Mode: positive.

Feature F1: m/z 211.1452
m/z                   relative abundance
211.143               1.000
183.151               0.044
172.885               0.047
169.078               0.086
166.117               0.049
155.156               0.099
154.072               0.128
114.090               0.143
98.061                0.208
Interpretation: Main product ions: 114.090 C6H12NO+, 98.061 C5H8NO+. Tentatively Cyclo(proline-leucine), CC(C)CC1NC(=O)C2CCCN2C1=O or a related isomer (C11H18N2O2, [M+H]+). Likely class: Carboxylic acids and derivatives. Observed at 355 s.
Ranked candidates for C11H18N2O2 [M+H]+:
- Cyclo(proline-leucine), CC(C)CC1NC(=O)C2CCCN2C1=O (0.61)
- CCCCC1NC(=O)C2CCCN2C1=O (0.05)
- not listed (0.34)

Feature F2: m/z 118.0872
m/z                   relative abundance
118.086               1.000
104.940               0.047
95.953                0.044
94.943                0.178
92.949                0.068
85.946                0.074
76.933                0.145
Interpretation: Tentative composition C5H12NO2+. Observed at 367 s.

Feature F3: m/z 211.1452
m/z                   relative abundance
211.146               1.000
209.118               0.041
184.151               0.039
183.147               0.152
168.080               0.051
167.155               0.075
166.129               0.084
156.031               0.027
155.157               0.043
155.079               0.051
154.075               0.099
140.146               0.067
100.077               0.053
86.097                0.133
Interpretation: Peaks explained: 183.147 C10H19N2O+, 167.155 C10H19N2+, 86.097 C5H12N+. Tentative composition C11H19N2O2+. Likely class: Carboxylic acids and derivatives. Observed at 419 s.
Ranked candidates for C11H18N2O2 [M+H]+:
- Cyclo(proline-leucine), CC(C)CC1NC(=O)C2CCCN2C1=O (0.22)
- not listed (0.78)

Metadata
Organism listed for the study: Escherichia coli
Mass spectrometer: maXis 4G
Sample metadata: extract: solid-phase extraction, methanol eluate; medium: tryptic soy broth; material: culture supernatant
Title: AMG Bloom Attack
Keywords: bacteria, cultures, bloom
